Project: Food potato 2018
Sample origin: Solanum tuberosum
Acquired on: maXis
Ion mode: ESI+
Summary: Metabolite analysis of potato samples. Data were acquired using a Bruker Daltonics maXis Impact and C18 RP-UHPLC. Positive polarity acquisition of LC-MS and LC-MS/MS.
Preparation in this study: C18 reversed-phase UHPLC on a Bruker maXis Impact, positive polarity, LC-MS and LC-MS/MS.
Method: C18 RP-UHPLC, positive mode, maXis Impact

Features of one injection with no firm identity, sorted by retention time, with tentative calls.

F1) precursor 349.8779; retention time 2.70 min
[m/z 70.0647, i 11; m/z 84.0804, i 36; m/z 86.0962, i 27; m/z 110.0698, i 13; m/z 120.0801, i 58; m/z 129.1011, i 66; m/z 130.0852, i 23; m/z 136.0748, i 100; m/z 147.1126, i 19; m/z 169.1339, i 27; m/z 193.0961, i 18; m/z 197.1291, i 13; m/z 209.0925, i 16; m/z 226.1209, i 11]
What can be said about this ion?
Small ions: 86.0962 C5H12N+, 84.0804 C5H10N+, 70.0647 C4H8N+. Often a marker: 86.0962 (leucine or isoleucine immonium), 84.0804 (lysine or pipecolate immonium); isomers are possible.

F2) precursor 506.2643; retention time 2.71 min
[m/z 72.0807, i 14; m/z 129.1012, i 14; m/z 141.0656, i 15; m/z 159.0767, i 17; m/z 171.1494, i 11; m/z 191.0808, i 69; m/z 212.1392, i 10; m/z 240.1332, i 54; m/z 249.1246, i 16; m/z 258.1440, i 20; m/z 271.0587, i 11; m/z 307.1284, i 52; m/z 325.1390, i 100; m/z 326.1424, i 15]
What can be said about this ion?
Small ions: 72.0807 C4H10N+.

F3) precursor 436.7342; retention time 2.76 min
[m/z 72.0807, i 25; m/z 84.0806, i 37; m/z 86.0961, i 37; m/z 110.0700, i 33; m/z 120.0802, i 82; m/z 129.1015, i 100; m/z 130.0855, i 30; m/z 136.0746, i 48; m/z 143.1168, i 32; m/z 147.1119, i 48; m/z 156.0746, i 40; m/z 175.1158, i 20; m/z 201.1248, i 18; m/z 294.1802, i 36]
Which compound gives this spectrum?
Small ions: 86.0961 C5H12N+, 84.0806 C5H10N+, 72.0807 C4H10N+. Often a marker: 86.0961 (leucine or isoleucine immonium), 84.0806 (lysine or pipecolate immonium); isomers are possible.

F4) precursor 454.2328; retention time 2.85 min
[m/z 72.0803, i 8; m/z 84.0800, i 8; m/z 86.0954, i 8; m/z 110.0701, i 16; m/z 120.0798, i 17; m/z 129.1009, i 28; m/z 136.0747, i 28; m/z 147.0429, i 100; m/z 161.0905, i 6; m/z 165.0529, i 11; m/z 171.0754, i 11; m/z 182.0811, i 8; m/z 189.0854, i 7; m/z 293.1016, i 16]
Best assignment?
Small ions: 161.0905 C6H13N2O3+, 86.0954 C5H12N+, 84.0800 C5H10N+, 72.0803 C4H10N+. Ranked ion formulas (unconfirmed): C25H32N3O5+ (90% of fragment height).

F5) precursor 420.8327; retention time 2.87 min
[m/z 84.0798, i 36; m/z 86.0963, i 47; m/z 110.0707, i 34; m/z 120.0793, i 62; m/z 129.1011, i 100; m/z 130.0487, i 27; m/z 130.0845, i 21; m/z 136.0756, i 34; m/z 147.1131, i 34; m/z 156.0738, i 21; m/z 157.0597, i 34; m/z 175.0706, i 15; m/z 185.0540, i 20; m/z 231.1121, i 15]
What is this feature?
Small ions: 86.0963 C5H12N+, 84.0798 C5H10N+. Often a marker: 86.0963 (leucine or isoleucine immonium), 84.0798 (lysine or pipecolate immonium); isomers are possible.

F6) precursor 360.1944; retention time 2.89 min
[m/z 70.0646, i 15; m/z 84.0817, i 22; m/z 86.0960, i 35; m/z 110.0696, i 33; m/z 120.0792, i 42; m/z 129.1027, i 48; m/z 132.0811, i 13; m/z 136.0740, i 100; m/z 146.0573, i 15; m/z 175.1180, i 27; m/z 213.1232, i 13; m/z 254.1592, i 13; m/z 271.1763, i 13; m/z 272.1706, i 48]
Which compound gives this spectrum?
Small ions: 132.0811 C9H10N+, 86.0960 C5H12N+, 84.0817 C5H10N+, 70.0646 C4H8N+. Often a marker: 86.0960 (leucine or isoleucine immonium), 84.0817 (lysine or pipecolate immonium); isomers are possible.

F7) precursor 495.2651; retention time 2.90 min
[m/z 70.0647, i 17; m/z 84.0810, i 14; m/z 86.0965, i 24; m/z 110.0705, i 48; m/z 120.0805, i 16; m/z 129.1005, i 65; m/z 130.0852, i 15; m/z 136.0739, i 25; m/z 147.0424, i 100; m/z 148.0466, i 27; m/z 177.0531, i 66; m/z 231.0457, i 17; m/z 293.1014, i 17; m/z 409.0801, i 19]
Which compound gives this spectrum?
Small ions: 86.0965 C5H12N+, 84.0810 C5H10N+, 70.0647 C4H8N+. Often a marker: 86.0965 (leucine or isoleucine immonium), 70.0647 (proline immonium); isomers are possible.

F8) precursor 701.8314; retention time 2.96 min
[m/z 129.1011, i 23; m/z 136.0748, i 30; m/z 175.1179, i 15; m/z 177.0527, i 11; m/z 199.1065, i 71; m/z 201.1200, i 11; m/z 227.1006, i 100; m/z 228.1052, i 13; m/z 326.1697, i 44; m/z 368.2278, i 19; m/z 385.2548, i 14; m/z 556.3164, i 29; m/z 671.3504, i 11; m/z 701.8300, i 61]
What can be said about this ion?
No annotation.

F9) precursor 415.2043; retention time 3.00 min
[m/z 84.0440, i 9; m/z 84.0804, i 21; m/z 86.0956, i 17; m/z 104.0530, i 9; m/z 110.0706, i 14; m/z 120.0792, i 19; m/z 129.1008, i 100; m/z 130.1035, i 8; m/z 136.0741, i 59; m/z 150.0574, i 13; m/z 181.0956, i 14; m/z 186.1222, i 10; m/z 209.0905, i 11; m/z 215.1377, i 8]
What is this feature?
Small ions: 86.0956 C5H12N+, 84.0804 C5H10N+. Often a marker: 86.0956 (leucine or isoleucine immonium), 84.0804 (lysine or pipecolate immonium); isomers are possible.

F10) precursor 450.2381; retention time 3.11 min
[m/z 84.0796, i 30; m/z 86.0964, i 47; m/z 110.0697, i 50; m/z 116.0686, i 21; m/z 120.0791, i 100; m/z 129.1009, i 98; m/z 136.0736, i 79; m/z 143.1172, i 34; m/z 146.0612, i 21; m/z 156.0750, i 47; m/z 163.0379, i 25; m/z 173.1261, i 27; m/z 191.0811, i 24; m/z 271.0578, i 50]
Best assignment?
Small ions: 116.0686 C5H10NO2+, 86.0964 C5H12N+, 84.0796 C5H10N+. Often a marker: 86.0964 (leucine or isoleucine immonium), 84.0796 (lysine or pipecolate immonium); isomers are possible. Ranked ion formulas (unconfirmed): C26H32N3O4+ (93% of fragment height).

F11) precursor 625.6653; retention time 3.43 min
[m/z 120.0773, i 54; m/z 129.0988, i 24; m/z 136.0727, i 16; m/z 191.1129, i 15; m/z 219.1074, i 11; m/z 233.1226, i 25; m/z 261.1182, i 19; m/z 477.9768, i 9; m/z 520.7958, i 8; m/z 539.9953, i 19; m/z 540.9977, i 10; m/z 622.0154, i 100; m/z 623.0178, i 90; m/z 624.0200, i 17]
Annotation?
Unknown.

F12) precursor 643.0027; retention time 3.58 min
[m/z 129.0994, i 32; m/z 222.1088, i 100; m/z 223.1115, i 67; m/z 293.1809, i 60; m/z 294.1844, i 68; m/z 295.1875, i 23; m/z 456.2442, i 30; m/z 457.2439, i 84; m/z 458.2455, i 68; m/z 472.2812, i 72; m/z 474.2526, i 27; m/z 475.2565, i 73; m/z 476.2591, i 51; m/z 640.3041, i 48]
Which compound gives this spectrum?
No confident match or formula.

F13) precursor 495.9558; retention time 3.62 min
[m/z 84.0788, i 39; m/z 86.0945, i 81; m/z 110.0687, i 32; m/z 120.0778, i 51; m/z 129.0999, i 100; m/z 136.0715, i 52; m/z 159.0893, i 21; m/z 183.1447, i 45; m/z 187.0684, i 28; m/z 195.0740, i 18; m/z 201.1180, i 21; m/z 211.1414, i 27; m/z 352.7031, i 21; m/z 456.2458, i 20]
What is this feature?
Small ions: 86.0945 C5H12N+. Often a marker: 86.0945 (leucine or isoleucine immonium); isomers are possible.

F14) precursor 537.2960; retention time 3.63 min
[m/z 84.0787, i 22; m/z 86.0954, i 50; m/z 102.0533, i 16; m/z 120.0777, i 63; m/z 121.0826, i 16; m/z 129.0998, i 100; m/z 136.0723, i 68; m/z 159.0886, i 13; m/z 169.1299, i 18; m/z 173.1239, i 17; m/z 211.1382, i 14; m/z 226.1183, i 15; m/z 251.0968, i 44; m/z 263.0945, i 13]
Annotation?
Small ions: 102.0533 C4H8NO2+, 86.0954 C5H12N+. Often a marker: 86.0954 (leucine or isoleucine immonium); isomers are possible.

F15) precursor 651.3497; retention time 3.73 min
[m/z 70.0637, i 28, annotation C4H8N+; m/z 86.0941, i 64; m/z 110.0684, i 28; m/z 120.0781, i 50; m/z 129.0983, i 75; m/z 136.0716, i 67, annotation C3H10N3O3+; m/z 183.1447, i 61; m/z 189.1182, i 36; m/z 201.1187, i 28; m/z 211.1408, i 30, annotation C6H19N4O4+; m/z 452.2273, i 100, annotation C24H30N5O4+; m/z 452.7295, i 56; m/z 500.7512, i 28; m/z 562.2841, i 45]
What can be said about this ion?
Ion formula probably C34H47N6O7+. The call may need more than this one scan. Confidence 0.57.

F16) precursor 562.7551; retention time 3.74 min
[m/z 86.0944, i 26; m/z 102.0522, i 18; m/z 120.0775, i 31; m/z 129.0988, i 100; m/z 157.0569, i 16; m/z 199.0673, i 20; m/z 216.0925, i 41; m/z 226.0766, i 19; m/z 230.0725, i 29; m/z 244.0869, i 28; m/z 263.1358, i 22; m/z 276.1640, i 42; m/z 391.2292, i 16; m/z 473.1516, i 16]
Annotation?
Small ions: 86.0944 C5H12N+. Often a marker: 86.0944 (leucine or isoleucine immonium); isomers are possible.

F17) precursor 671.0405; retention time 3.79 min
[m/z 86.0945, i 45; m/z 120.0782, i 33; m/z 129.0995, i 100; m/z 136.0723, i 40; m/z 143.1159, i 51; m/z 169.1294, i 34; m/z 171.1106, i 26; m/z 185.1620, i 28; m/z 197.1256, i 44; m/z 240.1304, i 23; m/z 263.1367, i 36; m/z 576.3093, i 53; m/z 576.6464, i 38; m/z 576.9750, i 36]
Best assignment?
Small ions: 86.0945 C5H12N+. Often a marker: 86.0945 (leucine or isoleucine immonium); isomers are possible.

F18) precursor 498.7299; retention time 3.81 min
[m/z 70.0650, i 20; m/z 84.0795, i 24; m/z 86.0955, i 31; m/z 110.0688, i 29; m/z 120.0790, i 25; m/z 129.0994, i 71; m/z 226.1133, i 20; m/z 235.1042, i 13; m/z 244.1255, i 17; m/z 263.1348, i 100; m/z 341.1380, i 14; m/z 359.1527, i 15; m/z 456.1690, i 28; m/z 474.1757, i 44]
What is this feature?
Small ions: 86.0955 C5H12N+, 84.0795 C5H10N+, 70.0650 C4H8N+. Often a marker: 86.0955 (leucine or isoleucine immonium), 84.0795 (lysine or pipecolate immonium), 70.0650 (proline immonium); isomers are possible.

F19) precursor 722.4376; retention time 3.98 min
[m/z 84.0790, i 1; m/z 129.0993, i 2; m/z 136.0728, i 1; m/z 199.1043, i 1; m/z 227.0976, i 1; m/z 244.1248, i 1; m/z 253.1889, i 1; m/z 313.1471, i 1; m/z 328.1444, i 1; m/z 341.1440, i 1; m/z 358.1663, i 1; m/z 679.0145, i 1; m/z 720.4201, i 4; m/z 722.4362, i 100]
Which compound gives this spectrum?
Small ions: 84.0790 C5H10N+. Often a marker: 84.0790 (lysine or pipecolate immonium); isomers are possible.

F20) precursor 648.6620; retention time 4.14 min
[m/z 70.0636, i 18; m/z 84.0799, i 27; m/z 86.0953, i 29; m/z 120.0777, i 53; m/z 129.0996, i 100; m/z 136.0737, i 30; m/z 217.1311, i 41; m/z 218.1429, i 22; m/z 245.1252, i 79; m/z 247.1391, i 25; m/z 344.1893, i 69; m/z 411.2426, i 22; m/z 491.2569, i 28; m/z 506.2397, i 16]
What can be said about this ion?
Small ions: 86.0953 C5H12N+, 84.0799 C5H10N+, 70.0636 C4H8N+. Often a marker: 86.0953 (leucine or isoleucine immonium), 84.0799 (lysine or pipecolate immonium), 70.0636 (proline immonium); isomers are possible.

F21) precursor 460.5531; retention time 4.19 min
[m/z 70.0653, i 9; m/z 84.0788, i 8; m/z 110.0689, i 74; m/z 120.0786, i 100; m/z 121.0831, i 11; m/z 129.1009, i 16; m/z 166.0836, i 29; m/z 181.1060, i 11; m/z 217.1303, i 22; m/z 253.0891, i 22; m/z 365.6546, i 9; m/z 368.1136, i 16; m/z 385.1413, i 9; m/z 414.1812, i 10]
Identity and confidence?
Small ions: 70.0653 C4H8N+.

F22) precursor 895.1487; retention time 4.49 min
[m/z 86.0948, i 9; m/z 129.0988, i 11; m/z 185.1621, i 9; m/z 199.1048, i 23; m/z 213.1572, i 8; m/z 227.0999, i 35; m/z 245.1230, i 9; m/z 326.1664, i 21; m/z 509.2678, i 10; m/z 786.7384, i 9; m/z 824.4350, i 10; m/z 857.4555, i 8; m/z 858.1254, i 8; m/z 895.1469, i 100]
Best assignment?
Small ions: 86.0948 C5H12N+. Often a marker: 86.0948 (leucine or isoleucine immonium); isomers are possible.

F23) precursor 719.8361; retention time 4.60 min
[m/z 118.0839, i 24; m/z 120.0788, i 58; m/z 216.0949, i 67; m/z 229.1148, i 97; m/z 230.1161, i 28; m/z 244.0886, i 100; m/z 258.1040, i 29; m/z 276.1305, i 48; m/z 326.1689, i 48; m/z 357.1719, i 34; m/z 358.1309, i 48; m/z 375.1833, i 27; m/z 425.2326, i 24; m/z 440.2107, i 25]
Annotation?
Unknown.

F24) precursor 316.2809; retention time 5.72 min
[m/z 60.0449, i 29, annotation C2H6NO+; m/z 79.0531, i 17, annotation C6H7+; m/z 81.0688, i 14, annotation C6H9+; m/z 93.0685, i 21, annotation C7H9+; m/z 95.0841, i 40, annotation C7H11+; m/z 109.0984, i 26; m/z 136.9295, i 15; m/z 236.2349, i 10, annotation C16H30N+; m/z 250.2512, i 30, annotation C17H32N+; m/z 262.2483, i 22; m/z 280.2590, i 100; m/z 281.2621, i 13; m/z 298.2708, i 62, annotation C18H36NO2+; m/z 316.2801, i 29, annotation precursor]
Identity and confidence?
C18H38NO3+; most likely C18H37NO3 as [M+H]+. No structure assigned. Confidence 0.72.

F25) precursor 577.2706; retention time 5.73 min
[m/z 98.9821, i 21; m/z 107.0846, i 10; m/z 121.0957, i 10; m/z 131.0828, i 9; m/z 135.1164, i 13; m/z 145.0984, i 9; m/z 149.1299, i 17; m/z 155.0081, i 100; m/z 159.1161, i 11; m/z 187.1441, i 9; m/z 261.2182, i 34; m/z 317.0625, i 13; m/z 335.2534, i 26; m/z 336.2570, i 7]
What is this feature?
Ion formula probably C27H46O11P+. Much of the strong signal is not assigned to this ion.

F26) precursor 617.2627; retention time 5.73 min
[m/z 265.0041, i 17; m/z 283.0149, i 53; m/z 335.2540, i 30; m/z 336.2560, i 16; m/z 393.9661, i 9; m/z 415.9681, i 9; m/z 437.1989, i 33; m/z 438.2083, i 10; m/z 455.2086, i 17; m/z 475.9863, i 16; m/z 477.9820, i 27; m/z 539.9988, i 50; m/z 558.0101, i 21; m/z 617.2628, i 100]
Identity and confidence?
C27H47NaO12P+; most likely C27H47O12P as [M+Na]+. No structure assigned.

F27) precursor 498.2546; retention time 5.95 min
[m/z 120.9641, i 7; m/z 176.9909, i 7, annotation C3H7NaO5P+; m/z 195.0009, i 38, annotation C3H9NaO6P+; m/z 306.2744, i 14, annotation C18H37NNaO+; m/z 307.2790, i 6; m/z 335.2540, i 21; m/z 336.2554, i 5; m/z 357.2375, i 5, annotation C21H34NaO3+; m/z 375.2432, i 8; m/z 437.1990, i 14; m/z 455.2109, i 100, annotation C21H37NaO7P+; m/z 456.2131, i 25; m/z 471.1772, i 6; m/z 498.2527, i 11, annotation precursor]
Best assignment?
A weak lead: LPE 18:3, C23H42NO7P, [M+Na]+. Confidence 0.62.

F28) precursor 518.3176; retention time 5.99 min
[m/z 86.0951, i 5, annotation C5H12N+; m/z 104.1052, i 21, annotation C5H14NO+; m/z 124.9975, i 8; m/z 184.0704, i 100; m/z 185.0735, i 6; m/z 518.3177, i 17, annotation precursor]
Identity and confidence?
C26H49NO7P+; most likely C26H48NO7P as [M+H]+. No structure assigned. Class: Glycerophospholipids. Confidence 0.89.

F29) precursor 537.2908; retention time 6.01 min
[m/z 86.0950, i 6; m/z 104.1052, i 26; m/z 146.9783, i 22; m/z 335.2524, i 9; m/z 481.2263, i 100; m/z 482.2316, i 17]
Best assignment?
Losses from the precursor: C4H8 to 481.2263. Small ions: 104.1052 C5H14NO+, 86.0950 C5H12N+. Often a marker: 104.1052 (choline); isomers are possible.
